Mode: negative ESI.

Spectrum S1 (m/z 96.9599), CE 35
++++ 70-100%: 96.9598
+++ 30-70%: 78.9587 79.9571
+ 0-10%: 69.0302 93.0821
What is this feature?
Likely inorganic or metal-containing ion. RT 7.9 min.

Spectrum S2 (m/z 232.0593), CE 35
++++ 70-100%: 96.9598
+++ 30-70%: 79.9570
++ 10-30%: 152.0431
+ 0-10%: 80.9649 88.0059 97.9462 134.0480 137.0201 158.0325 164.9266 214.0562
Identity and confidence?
Likely inorganic or metal-containing ion. RT 7.9 min.

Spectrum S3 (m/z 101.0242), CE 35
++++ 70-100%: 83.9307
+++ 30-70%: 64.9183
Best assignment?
Best ion formula, uncertain: C4H5O3-. May be an in-source fragment. The spectrum may be mixed. RT 7.9 min.

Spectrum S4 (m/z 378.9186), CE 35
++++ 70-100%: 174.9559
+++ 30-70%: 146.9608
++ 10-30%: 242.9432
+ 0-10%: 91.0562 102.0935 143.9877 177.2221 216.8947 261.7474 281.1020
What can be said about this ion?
Likely inorganic or metal-containing ion. RT 7.9 min.

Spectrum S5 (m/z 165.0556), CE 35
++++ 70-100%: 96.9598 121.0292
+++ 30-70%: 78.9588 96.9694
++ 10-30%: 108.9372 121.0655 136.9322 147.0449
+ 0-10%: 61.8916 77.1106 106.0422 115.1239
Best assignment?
The ion is C9H9O3-. Much of the strong signal is not assigned to this ion. The spectrum may be mixed. RT 7.9 min.

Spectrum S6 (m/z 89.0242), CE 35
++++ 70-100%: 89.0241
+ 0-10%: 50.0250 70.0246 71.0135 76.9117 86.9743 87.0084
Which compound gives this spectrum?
C3H5O3-; most likely C3H6O3 as [M-H]-. No structure assigned. RT 7.9 min.

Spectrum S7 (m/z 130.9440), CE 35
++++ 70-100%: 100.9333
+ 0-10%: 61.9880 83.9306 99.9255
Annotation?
Likely inorganic or metal-containing ion. RT 7.9 min.

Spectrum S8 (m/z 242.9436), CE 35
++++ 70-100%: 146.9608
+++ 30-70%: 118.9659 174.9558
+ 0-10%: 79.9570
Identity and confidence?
Likely inorganic or metal-containing ion. A better scan would help confirm this. RT 7.9 min.

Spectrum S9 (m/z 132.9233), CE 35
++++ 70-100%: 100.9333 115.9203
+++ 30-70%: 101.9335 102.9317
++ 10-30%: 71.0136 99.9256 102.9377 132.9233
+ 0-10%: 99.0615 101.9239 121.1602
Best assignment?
Likely inorganic or metal-containing ion. RT 7.9 min.

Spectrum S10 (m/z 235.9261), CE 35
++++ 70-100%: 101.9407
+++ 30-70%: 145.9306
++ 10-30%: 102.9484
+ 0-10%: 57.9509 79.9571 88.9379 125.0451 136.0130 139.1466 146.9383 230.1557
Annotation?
Likely inorganic or metal-containing ion. RT 7.9 min.

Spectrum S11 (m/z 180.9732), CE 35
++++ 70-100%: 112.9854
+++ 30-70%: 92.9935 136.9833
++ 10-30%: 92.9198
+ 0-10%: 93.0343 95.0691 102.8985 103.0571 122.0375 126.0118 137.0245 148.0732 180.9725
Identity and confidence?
Likely Trifluoroacetic acid, O=C(O)C(F)(F)F (C2HF3O2, [M-H+HCOONa]-). Another ion of the same compound would help confirm this. The spectrum may be mixed. RT 7.9 min.
Assigned peaks: 112.9854 C2F3O2-; 136.9833 C2HF3NaO2-; 180.9725 precursor

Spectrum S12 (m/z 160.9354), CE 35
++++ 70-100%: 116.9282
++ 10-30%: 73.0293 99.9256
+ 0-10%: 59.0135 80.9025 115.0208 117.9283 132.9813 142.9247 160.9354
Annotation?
Likely inorganic or metal-containing ion. RT 7.9 min.

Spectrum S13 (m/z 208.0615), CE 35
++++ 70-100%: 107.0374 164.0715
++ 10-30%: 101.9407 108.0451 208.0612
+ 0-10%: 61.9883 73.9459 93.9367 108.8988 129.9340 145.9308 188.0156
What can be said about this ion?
[M-H]- of C10H11NO4; best candidate, uncertain: 2-hydroxy-5-(propanoylamino)benzoic acid, CCC(=O)Nc1ccc(O)c(C(=O)O)c1. Likely class: Benzene and substituted derivatives. RT 7.9 min.
Chance of each structure for C10H11NO4 [M-H]-: 2-hydroxy-5-(propanoylamino)benzoic acid, CCC(=O)Nc1ccc(O)c(C(=O)O)c1 (0.66); not listed (0.34)
Assigned peaks: 107.0374 C6H5NO-•; 108.0451 C6H6NO-; 164.0715 C9H10NO2-; 208.0612 precursor

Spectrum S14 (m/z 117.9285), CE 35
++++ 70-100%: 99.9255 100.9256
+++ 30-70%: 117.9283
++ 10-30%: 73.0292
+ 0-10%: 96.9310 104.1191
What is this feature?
Likely inorganic or metal-containing ion. RT 7.9 min.

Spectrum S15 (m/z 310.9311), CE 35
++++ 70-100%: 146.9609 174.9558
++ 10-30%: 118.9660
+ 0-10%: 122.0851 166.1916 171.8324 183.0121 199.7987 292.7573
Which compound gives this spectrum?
Likely inorganic or metal-containing ion. RT 7.9 min.

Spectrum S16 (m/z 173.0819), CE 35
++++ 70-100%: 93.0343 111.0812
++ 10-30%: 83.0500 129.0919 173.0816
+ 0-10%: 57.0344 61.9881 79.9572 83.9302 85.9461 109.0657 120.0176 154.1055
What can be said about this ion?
Likely Suberic acid, O=C(O)CCCCCCC(=O)O (C8H14O4, [M-H]-). Likely class: Fatty Acyls. RT 7.9 min.
Chance of each structure for C8H14O4 [M-H]-: Suberic acid, O=C(O)CCCCCCC(=O)O (0.79); not listed (0.21)
Assigned peaks: 57.0344 C3H5O-; 83.0500 C5H7O-; 93.0343 C6H5O-; 109.0657 C7H9O-; 111.0812 C7H11O-; 129.0919 C7H13O2-; 173.0816 precursor

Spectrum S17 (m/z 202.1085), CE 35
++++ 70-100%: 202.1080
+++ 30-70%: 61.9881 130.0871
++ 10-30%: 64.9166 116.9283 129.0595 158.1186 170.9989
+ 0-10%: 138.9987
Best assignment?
The ion is C9H16NO4-. A better scan would help confirm this. RT 7.9 min.
Assigned peaks: 130.0871 C6H12NO2-; 158.1186 C8H16NO2-; 202.1080 precursor

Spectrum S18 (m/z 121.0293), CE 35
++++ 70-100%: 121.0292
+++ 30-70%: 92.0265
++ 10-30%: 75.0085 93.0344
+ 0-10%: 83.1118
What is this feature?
[M-H]- of C7H6O2; a weak lead is 4-hydroxybenzaldehyde, O=Cc1ccc(O)cc1 or something close to it. Likely class: Organooxygen compounds. RT 7.9 min.
Chance of each structure for C7H6O2 [M-H]-: 4-hydroxybenzaldehyde, O=Cc1ccc(O)cc1 (0.50); 3-Hydroxybenzaldehyde, O=Cc1cccc(O)c1 (0.18); 3-(hydroxymethylidene)cyclopenta-1,4-diene-1-carbaldehyde, O=CC1=CC(=CO)C=C1 (0.04); not listed (0.28)
Assigned peaks: 92.0265 C6H4O-•; 93.0344 C6H5O-; 121.0292 precursor

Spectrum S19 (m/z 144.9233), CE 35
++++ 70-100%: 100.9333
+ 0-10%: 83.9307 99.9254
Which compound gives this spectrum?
Likely inorganic or metal-containing ion. RT 7.9 min.

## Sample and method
Source: Homo sapiens
Acquired on: Thermo Fusion Tribrid Orbitrap
Run details: clinical group: ulcerative colitis; material: colon biopsy; treatment: after FMT-AID; factor: Post-FMT; sample source: Biopsy; chromatography: Reversed phase; ACQUITY UPLC CSH C18 (100 x 1 mm, 1.7 um)
Dataset: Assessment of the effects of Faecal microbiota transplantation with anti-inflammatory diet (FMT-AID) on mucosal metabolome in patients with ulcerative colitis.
